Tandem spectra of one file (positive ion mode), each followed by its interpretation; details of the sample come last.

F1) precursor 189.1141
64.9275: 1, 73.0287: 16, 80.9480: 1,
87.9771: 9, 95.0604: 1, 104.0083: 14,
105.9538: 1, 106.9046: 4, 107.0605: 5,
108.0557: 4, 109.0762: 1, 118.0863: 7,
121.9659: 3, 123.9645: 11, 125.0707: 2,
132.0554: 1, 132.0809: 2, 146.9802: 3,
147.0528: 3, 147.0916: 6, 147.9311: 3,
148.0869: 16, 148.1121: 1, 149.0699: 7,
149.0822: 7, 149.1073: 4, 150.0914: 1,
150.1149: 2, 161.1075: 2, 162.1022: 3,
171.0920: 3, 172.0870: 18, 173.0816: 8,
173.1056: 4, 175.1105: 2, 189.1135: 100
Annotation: Neutral losses: NH3 to 172.0870, HCN to 162.1022. The ion is C10H13N4+. This scan alone may not settle the call. RT 7.7 min.

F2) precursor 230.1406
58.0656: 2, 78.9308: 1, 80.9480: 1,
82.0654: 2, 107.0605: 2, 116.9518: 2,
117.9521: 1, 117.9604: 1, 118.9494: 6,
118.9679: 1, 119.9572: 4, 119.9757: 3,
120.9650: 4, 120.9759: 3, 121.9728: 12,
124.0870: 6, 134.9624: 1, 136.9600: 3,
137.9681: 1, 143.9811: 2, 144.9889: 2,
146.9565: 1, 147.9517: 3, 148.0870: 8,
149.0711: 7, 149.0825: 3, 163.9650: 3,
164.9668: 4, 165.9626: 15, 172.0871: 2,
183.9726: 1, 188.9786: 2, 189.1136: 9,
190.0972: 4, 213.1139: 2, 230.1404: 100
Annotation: Neutral losses: NH3 to 213.1139. The ion is C12H16N5+. This scan alone may not settle the call. RT 7.7 min.

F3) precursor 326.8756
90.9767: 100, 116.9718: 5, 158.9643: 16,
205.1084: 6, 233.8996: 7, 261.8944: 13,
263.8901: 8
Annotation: Likely inorganic or metal-containing ion. Confidence 0.80. RT 7.7 min.

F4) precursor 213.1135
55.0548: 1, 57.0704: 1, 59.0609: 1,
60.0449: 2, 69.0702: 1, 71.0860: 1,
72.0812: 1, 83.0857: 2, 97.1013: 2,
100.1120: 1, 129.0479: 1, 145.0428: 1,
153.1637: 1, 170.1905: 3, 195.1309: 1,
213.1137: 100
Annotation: Tentative composition C12H13N4+. This ion alone may not settle the call. RT 7.7 min.

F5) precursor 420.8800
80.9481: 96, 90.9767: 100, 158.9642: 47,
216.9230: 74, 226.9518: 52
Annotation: Likely inorganic or metal-containing ion. Confidence 0.80. RT 7.7 min.

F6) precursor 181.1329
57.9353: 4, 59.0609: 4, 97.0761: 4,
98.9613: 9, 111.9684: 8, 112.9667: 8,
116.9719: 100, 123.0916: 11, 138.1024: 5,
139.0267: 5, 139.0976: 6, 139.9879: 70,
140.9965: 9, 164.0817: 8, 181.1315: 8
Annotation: Small ions: 139.0976 C6H11N4+, 138.1024 C7H12N3+, 123.0916 C7H11N2+. RT 7.7 min.

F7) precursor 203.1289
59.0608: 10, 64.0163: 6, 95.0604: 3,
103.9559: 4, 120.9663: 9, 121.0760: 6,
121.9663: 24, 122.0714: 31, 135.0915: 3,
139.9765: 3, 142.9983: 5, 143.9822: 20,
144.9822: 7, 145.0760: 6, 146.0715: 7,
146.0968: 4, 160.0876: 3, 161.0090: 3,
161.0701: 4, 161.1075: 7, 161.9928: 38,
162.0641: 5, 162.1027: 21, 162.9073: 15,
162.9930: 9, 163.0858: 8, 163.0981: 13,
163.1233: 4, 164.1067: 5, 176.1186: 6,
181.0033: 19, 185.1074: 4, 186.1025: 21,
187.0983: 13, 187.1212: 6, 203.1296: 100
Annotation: Neutral losses: NH3 to 186.1025, HCN to 176.1186. Tentative composition C11H15N4+. This scan alone may not settle the call. RT 7.7 min.

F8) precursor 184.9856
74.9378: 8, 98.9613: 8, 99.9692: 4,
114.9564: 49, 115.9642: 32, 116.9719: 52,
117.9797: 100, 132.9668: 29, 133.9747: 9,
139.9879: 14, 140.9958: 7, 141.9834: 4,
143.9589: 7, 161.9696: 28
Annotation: Likely inorganic or metal-containing ion. Confidence 0.80. RT 7.7 min.

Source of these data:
Species: Homo sapiens
Mass spectrometer: Q Exactive
Method: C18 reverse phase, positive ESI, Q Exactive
Material: arm skin swab
Extract: ethanol-water (9:1)
Time: day 7
Tags: SEED, untargeted metabolomics, fecal
Accession: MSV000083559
